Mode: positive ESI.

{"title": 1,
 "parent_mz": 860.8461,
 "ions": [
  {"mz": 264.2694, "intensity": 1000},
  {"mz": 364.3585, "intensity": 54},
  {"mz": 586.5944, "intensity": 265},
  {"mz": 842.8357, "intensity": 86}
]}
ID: Likely formula C56H109NO4 ([M+H]+, ion C56H110NO4+). Retention time: 17.0 min. CE 25.

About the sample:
Acquired on: Thermo Q Exactive Plus Orbitrap
Study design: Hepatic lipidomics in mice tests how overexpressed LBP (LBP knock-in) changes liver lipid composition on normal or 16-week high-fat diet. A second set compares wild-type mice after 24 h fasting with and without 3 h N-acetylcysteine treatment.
Method: positive mode, reversed phase C18
Run type: pooled QC
Run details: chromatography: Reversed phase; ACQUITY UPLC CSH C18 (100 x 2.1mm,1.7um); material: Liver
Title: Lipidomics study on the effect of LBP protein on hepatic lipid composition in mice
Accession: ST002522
